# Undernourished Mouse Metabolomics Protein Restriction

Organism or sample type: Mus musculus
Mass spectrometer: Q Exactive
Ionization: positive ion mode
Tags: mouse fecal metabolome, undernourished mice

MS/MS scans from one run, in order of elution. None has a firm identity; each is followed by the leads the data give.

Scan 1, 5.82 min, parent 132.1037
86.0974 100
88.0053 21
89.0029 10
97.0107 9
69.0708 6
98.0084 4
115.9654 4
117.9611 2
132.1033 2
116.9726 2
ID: Mass differences fit CH2O2 to 86.0974. Fragments with one fitting formula: 86.0974 C5H12N+, 69.0708 C5H9+.

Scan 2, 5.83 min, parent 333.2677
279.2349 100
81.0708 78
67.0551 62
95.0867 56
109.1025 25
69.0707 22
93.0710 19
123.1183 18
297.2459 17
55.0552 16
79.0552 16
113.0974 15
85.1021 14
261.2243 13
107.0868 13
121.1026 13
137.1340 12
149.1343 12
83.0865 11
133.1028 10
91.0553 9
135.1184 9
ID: Mass differences fit 2 H2O to 297.2459, 3 H2O to 279.2349. Fragments with one fitting formula: 123.1183 C9H15+, 121.1026 C9H13+, 113.0974 C7H13O+, 109.1025 C8H13+, 107.0868 C8H11+, 95.0867 C7H11+, 93.0710 C7H9+, 85.1021 C6H13+, 83.0865 C6H11+, 81.0708 C6H9+, 79.0552 C6H7+, 69.0707 C5H9+, 67.0551 C5H7+, 55.0552 C4H7+.

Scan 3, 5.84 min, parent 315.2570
279.2350 100
81.0708 97 C6H9+
67.0551 83 C5H7+
95.0867 71 C7H11+
69.0707 28 C5H9+
93.0711 25 C7H9+
121.1026 24 C9H13+
109.1026 24 C8H13+
123.1184 23 C9H15+
113.0974 20 C7H13O+
55.0552 20 C4H7+
107.0867 18 C8H11+
79.0551 18 C6H7+
149.1342 17
137.1340 15 C10H17+
261.2247 15
85.1022 15 C6H13+
297.2462 14
203.1305 14
83.0865 13 C6H11+
91.0552 12 C7H7+
133.1030 12
ID: Tentative composition C18H35O4+. This ion alone may not settle the call.

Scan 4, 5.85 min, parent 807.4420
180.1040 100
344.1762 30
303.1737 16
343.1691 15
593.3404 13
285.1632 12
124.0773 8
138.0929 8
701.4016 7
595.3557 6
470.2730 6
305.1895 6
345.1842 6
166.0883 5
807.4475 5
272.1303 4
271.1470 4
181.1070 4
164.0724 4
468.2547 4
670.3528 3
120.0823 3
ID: Fragments with one fitting formula: 138.0929 C8H12NO+, 124.0773 C7H10NO+.

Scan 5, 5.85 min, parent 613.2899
462.2724 100
126.0235 76 C2H8NO3S+
480.2835 60
498.2937 42 C23H48NO6S2+
337.2557 39
209.1348 28 C13H21S+
227.1458 20 C13H23OS+
516.3074 19
319.2452 17
157.1033 17 C9H17S+
199.1505 17 C12H23S+
159.1186 17
208.0666 15
105.0712 14 C8H9+
107.0867 12 C8H11+
213.1667 12 C13H25S+
145.1031 11 C8H17S+
119.0869 11 C9H11+
95.0867 11 C7H11+
81.0708 10 C6H9+
93.0709 8 C7H9+
131.0870 8 C10H11+
ID: [M+NH4]+ of C26H45NO10S2; a weak lead is 3-Sulfocholyltaurine, CC(CCC(=O)NCCS(=O)(=O)O)C1CCC2C3C(O)CC4CC(OS(=O)(=O)O)CCC4(C)C3CC(O)C12C or something close to it.
Ranked candidates for C26H45NO10S2 [M+NH4]+: 3-Sulfocholyltaurine, CC(CCC(=O)NCCS(=O)(=O)O)C1CCC2C3C(O)CC4CC(OS(=O)(=O)O)CCC4(C)C3CC(O)C12C, p=26%; CC(CCC(=O)NCCS(=O)(=O)O)C1CCC2C3C(OS(=O)(=O)O)CC4CC(O)CCC4(C)C3CC(O)C12C, p=16%; something else, p=58%

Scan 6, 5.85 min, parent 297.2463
279.2349 100
81.0708 99 C6H9+
67.0551 77 C5H7+
95.0866 70 C7H11+
69.0707 36 C5H9+
93.0710 30 C7H9+
109.1025 29 C8H13+
55.0551 26 C4H7+
123.1183 26 C9H15+
261.2240 24 C18H29O+ (2 H2O lost)
113.0975 24 C7H13O+
121.1026 22 C9H13+
79.0552 20 C6H7+
107.0868 19 C8H11+
85.1021 18 C6H13+
97.1024 15 C7H13+
133.1029 15
83.0864 14 C6H11+
91.0553 14 C7H7+
57.0707 13 C4H9+
243.2139 12
149.1343 12
ID: Tentative composition C18H33O3+. This scan alone may not settle the call.

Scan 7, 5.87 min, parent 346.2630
293.2142 100 C18H29O3+ (2 H2O + NH3 lost)
211.1353 76
67.0551 66 C5H7+
275.2036 52
55.0551 51 C4H7+
81.0710 44 C6H9+
311.2247 42 C18H31O4+ (H2O + NH3 lost)
95.0866 40 C7H11+
81.0344 39 C5H5O+
83.0865 34 C6H11+
107.0867 32 C8H11+
79.0553 31 C6H7+
93.0710 31 C7H9+
71.0864 27 C5H11+
193.1246 24
91.0552 23 C7H7+
133.1026 23 C10H13+
97.1022 23 C7H13+
69.0707 22 C5H9+
105.0712 20 C8H9+
83.0501 19 C5H7O+
177.1296 18
ID: Ion C18H36NO5+, likely [M+NH4]+ of C18H32O5; structure open. This scan alone may not settle the call.

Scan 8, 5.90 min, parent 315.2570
279.2349 100
81.0708 99 C6H9+
67.0551 76 C5H7+
95.0866 75 C7H11+
69.0707 28 C5H9+
109.1025 28 C8H13+
93.0710 28 C7H9+
121.1026 25 C9H13+
79.0551 22 C6H7+
55.0552 20 C4H7+
123.1183 19 C9H15+
85.1021 18 C6H13+
261.2239 17 C18H29O+ (3 H2O lost)
113.0975 17 C7H13O+
107.0869 17 C8H11+
203.1302 16
149.1347 15
139.1134 12 C9H15O+
83.0863 12 C6H11+
297.2466 11
97.1023 11 C7H13+
137.1342 11
ID: Tentative composition C18H35O4+. This ion alone may not settle the call.

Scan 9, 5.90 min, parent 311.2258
293.2140 100 C18H29O3+ (H2O lost)
275.2032 42 C18H27O2+ (2 H2O lost)
81.0709 37 C6H9+
67.0552 33 C5H7+
71.0864 33 C5H11+
95.0867 32 C7H11+
55.0552 31 C4H7+
93.0711 27 C7H9+
99.0816 25 C6H11O+
79.0552 25 C6H7+
91.0553 22 C7H7+
83.0865 22 C6H11+
107.0867 21 C8H11+
151.1134 19 C10H15O+
139.1134 19 C9H15O+
97.1021 17 C7H13+
163.1136 16
109.1025 16 C8H13+
95.0502 16 C6H7O+
119.0871 16 C9H11+
133.1026 15 C10H13+
311.2252 15 precursor
ID: Ion formula C18H31O4+; adduct and structure open. This scan alone may not settle the call.

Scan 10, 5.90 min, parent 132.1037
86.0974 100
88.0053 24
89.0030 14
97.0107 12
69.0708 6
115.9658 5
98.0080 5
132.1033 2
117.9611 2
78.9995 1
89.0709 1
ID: Mass differences fit CH2O2 to 86.0974. Fragments with one fitting formula: 86.0974 C5H12N+, 69.0708 C5H9+.

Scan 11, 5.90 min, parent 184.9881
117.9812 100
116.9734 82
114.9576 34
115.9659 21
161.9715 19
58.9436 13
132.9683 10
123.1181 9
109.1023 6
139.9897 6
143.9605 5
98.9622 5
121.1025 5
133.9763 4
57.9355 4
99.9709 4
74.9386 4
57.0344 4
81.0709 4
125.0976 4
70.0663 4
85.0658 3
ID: Reads as inorganic or metal-containing ion.

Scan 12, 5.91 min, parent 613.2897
462.2722 100
126.0234 65 C2H8NO3S+
480.2832 52
498.2932 45 C23H48NO6S2+
337.2557 30
209.1350 26 C13H21S+
319.2449 22
159.1190 14 C9H19S+
516.3051 14
227.1457 14 C13H23OS+
208.0659 13
213.1664 12 C13H25S+
157.1034 11 C9H17S+
119.0868 11 C9H11+
107.0869 11 C8H11+
81.0708 11 C6H9+
185.1346 10 C11H21S+
145.1030 10
133.1030 9
105.0711 9 C8H9+
199.1504 9 C12H23S+
95.0866 8 C7H11+
ID: [M+NH4]+ of C26H45NO10S2; a weak lead is 3-Sulfocholyltaurine, CC(CCC(=O)NCCS(=O)(=O)O)C1CCC2C3C(O)CC4CC(OS(=O)(=O)O)CCC4(C)C3CC(O)C12C or something close to it.
Ranked candidates for C26H45NO10S2 [M+NH4]+: 3-Sulfocholyltaurine, CC(CCC(=O)NCCS(=O)(=O)O)C1CCC2C3C(O)CC4CC(OS(=O)(=O)O)CCC4(C)C3CC(O)C12C, p=26%; CC(CCC(=O)NCCS(=O)(=O)O)C1CCC2C3C(OS(=O)(=O)O)CC4CC(O)CCC4(C)C3CC(O)C12C, p=16%; something else, p=58%

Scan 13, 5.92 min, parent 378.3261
279.2350 100
297.2456 66 C18H33O3+ (C2H11NO2 lost)
165.0202 53
81.0708 34 C6H9+
67.0551 27 C5H7+
95.0867 26 C7H11+
285.0785 19
109.1024 14 C8H13+
107.0505 13 C7H7O+
93.0710 11 C7H9+
273.0792 10
123.1181 9 C9H15+
69.0707 9 C5H9+
183.0312 9
55.0551 9 C4H7+
121.1026 8 C9H13+
79.0552 8 C6H7+
113.0973 8 C7H13O+
261.2243 8
97.1021 7 C7H13+
315.2553 6 C18H35O4+ (C2H9NO lost)
133.1024 6 C10H13+
ID: Tentative composition C20H44NO5+. This scan alone may not settle the call.

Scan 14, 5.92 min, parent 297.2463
279.2350 100
81.0708 83 C6H9+
67.0551 67 C5H7+
95.0866 66 C7H11+
69.0707 36 C5H9+
93.0710 31 C7H9+
109.1025 26 C8H13+
261.2241 24
55.0552 23 C4H7+
121.1026 22 C9H13+
123.1183 19 C9H15+
79.0552 18 C6H7+
113.0975 18 C7H13O+
107.0869 17 C8H11+
85.1022 16 C6H13+
297.2457 13 precursor
149.1343 12
97.1024 12 C7H13+
83.0864 12 C6H11+
133.1028 10 C10H13+
91.0551 10 C7H7+
97.0660 9 C6H9O+
ID: Ion formula C18H33O3+; adduct and structure open. This scan alone may not settle the call.

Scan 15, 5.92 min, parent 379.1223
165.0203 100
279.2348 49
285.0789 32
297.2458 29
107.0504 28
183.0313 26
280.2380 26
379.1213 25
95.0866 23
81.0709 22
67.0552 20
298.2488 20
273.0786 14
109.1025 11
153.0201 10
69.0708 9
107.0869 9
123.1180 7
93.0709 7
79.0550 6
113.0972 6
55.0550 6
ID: Tentative composition C22H19O6+. This scan alone may not settle the call. Some main peaks are unassigned, so the spectrum may be mixed.

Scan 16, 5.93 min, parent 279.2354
81.0708 100 C6H9+
67.0551 98 C5H7+
279.2349 82 precursor
95.0866 74 C7H11+
149.0251 70
219.0593 46
201.0485 33
109.1026 31 C8H13+
69.0708 22 C5H9+
93.0710 19 C7H9+
79.0552 16 C6H7+
261.2249 13
55.0551 12 C4H7+
123.1182 12 C9H15+
137.1343 12
107.0869 12 C8H11+
121.1024 9 C9H13+
133.1027 8 C10H13+
91.0551 8 C7H7+
105.0711 8 C8H9+
71.0862 8 C5H11+
57.0708 8 C4H9+
ID: Tentative composition C18H31O2+. This scan alone may not settle the call.

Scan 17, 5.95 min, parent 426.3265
355.2668 100 C24H35O2+ (H9NO3 lost)
373.2777 65 C24H37O3+ (2 H2O + NH3 lost)
119.0869 13 C9H11+
95.0866 13 C7H11+
81.0708 13 C6H9+
105.0708 12 C8H9+
107.0870 12 C8H11+
159.1186 11
93.0710 11 C7H9+
145.1028 9 C11H13+
133.1026 9 C10H13+
121.1027 8 C9H13+
147.1186 8
199.1501 8 C15H19+
165.0931 8
79.0550 7 C6H7+
185.1345 7
213.1664 6
109.1024 6 C8H13+
173.1347 6
337.2543 6 C24H33O+ (H11NO4 lost)
67.0551 6 C5H7+
ID: Tentatively cholic acid, CC(CCC(=O)O)C1CCC2C3C(O)CC4CC(O)CCC4(C)C3CC(O)C12C (C24H40O5, [M+NH4]+). Likely class: Steroids and steroid derivatives. This scan alone may not settle the call.
Ranked candidates for C24H40O5 [M+NH4]+: cholic acid, CC(CCC(=O)O)C1CCC2C3C(O)CC4CC(O)CCC4(C)C3CC(O)C12C, p=51%; Muricholic acid, CC(CCC(=O)O)C1CCC2C3C(O)C(O)C4CC(O)CCC4(C)C3CCC12C, p=6%; something else, p=43%

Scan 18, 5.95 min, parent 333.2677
279.2350 100
81.0708 75 C6H9+
67.0551 56 C5H7+
95.0866 50 C7H11+
109.1024 19 C8H13+
69.0708 18 C5H9+
297.2455 18 C18H33O3+ (2 H2O lost)
123.1184 17 C9H15+
55.0552 16 C4H7+
93.0710 16 C7H9+
113.0974 14 C7H13O+
79.0551 13 C6H7+
261.2245 12
107.0869 12 C8H11+
121.1025 12 C9H13+
85.1021 11 C6H13+
149.1345 9
137.1342 9
83.0866 9 C6H11+
133.1028 9 C10H13+
243.2137 8
97.1023 7 C7H13+
ID: Tentative composition C18H37O5+. This ion alone may not settle the call.

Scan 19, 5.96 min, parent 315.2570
81.0708 100 C6H9+
279.2348 97 C18H31O2+ (2 H2O lost)
67.0551 80 C5H7+
95.0866 66 C7H11+
203.1302 30
121.1028 30 C9H13+
69.0708 30 C5H9+
109.1026 29 C8H13+
93.0709 28 C7H9+
79.0552 26 C6H7+
55.0551 24 C4H7+
139.1137 22
297.2459 19
113.0974 18 C7H13O+
107.0871 17 C8H11+
261.2246 16
123.1181 15 C9H15+
137.1343 15
259.1926 13 C14H27O4+ (piece *OC(=O)CCCCCCCCC(=O)OCCCC)
135.1185 13 C10H15+
83.0865 12 C6H11+
97.1023 12 C7H13+
ID: Likely Dibutyl sebacate, CCCCOC(=O)CCCCCCCCC(=O)OCCCC (C18H34O4, [M+H]+). Likely class: Fatty Acyls. This scan alone may not settle the call.
Ranked candidates for C18H34O4 [M+H]+: Dibutyl sebacate, CCCCOC(=O)CCCCCCCCC(=O)OCCCC, p=76%; something else, p=24%

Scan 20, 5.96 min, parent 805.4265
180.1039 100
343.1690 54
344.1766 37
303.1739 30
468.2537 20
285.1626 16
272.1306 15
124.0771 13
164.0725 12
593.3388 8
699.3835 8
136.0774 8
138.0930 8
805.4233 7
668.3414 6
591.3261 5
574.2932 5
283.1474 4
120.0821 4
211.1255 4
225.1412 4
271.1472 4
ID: Fragments with one fitting formula: 138.0930 C8H12NO+, 124.0771 C7H10NO+.

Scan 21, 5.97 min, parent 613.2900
462.2723 100
126.0234 70 C2H8NO3S+
480.2827 59
498.2949 39 C23H48NO6S2+
337.2553 33
209.1349 23 C13H21S+
319.2460 19
516.3041 17
208.0657 14 C7H14NO4S+
227.1452 13
213.1656 12
199.1499 11
157.1024 11 C12H13+
159.1188 11 C9H19S+
227.1812 11
145.1028 10 C11H13+
81.0710 10 C6H9+
107.0869 9 C8H11+
119.0873 9
105.0713 8 C8H9+
211.1512 8 C13H23S+
133.1033 8 C7H17S+
ID: [M+NH4]+ of C26H45NO10S2; a weak lead is 3-Sulfocholyltaurine, CC(CCC(=O)NCCS(=O)(=O)O)C1CCC2C3C(O)CC4CC(OS(=O)(=O)O)CCC4(C)C3CC(O)C12C or something close to it.
Ranked candidates for C26H45NO10S2 [M+NH4]+: 3-Sulfocholyltaurine, CC(CCC(=O)NCCS(=O)(=O)O)C1CCC2C3C(O)CC4CC(OS(=O)(=O)O)CCC4(C)C3CC(O)C12C, p=26%; CC(CCC(=O)NCCS(=O)(=O)O)C1CCC2C3C(OS(=O)(=O)O)CC4CC(O)CCC4(C)C3CC(O)C12C, p=16%; something else, p=58%

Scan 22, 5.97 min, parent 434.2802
245.1409 100 C12H21O5+
121.1026 40 C9H13+
227.1303 37
381.2306 30 C21H33O6+ (2 H2O + NH3 lost)
93.0710 28 C7H9+
81.0708 25 C6H9+
163.1131 19 C11H15O+
71.0864 18 C5H11+
139.1134 18 C9H15O+
107.0866 15 C8H11+
97.0659 13 C6H9O+
57.0708 13 C4H9+
79.0552 12 C6H7+
119.0869 12 C9H11+
209.1200 12
135.1185 12
69.0707 12 C5H9+
229.1469 11
149.0250 10
95.0866 10 C7H11+
67.0550 10 C5H7+
133.1026 10 C10H13+
ID: Tentative composition C21H40NO8+. This scan alone may not settle the call.
